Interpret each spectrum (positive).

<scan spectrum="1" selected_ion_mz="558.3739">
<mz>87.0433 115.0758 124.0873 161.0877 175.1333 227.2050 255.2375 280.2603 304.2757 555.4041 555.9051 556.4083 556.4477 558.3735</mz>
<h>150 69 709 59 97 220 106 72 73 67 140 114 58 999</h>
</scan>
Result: Small ions: 115.0758 C6H11O2+, 87.0433 C4H7O2+. Eluted at 556 s.

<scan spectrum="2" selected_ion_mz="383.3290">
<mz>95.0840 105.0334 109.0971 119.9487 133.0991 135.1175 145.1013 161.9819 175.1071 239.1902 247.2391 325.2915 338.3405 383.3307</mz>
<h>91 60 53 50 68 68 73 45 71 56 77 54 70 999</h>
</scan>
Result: Tentative composition C27H43O+. This scan alone may not settle the call. Eluted at 556 s.

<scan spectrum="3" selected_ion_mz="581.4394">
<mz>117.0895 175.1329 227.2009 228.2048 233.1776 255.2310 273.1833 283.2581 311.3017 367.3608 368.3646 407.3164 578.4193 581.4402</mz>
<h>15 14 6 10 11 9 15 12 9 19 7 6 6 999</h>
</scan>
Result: Tentative composition C32H62NaO7+. This scan alone may not settle the call. Eluted at 557 s.

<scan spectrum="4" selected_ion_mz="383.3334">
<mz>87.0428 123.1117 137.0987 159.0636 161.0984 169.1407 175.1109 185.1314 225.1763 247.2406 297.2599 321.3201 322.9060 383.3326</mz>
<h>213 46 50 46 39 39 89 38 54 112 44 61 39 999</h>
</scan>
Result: Tentative composition C27H43O+. This scan alone may not settle the call. Eluted at 558 s.

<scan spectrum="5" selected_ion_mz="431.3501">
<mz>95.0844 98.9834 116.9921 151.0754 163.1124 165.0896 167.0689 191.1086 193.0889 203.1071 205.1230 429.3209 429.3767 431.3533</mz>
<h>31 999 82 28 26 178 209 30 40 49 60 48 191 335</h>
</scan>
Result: Tentative composition C28H47O3+. This scan alone may not settle the call. Much of the strong signal is not assigned to this ion. Eluted at 559 s.

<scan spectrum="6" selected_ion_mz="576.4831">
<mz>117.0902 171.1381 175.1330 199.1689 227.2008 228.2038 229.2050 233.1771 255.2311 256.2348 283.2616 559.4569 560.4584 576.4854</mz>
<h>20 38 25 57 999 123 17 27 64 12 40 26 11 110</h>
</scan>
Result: [M+NH4]+ of C32H62O7; a weak lead is CCCCCCCCCCCC(=O)OCCOCCOCCOCCOC(=O)CCCCCCCCCCC or something close to it. Eluted at 560 s.
Assigned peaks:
576.4854: C32H66NO7+ (precursor)
255.2311: C16H31O2+
227.2008: C14H27O2+
199.1689: C12H23O2+
Candidates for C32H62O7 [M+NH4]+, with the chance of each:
CCCCCCCCCCCC(=O)OCCOCCOCCOCCOC(=O)CCCCCCCCCCC 0.65
other 0.35

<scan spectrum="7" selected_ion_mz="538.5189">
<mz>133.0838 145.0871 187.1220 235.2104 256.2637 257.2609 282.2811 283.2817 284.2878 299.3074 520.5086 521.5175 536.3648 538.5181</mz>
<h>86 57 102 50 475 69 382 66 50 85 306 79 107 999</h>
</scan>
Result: C34H68NO3+; most likely C34H67NO3 as [M+H]+. No structure assigned. Eluted at 562 s.

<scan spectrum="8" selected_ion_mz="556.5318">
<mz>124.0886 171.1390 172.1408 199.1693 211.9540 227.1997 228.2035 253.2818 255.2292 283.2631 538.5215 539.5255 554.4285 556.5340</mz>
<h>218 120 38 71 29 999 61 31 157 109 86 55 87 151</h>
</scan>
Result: Composition C34H70NO4+; not identified further. This scan alone may not settle the call. Eluted at 562 s.
Assigned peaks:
556.5340: C34H70NO4+ (precursor)
538.5215: C34H68NO3+ (H2O lost)
283.2631: C18H35O2+
227.1997: C14H27O2+
199.1693: C12H23O2+

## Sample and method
Species: Homo sapiens
Mass spectrometer: maXis
Study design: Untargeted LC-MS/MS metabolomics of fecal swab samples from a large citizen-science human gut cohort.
Material: feces
Extract: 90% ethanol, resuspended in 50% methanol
Title: AmericanGut3K dataset
Tags: Fecal
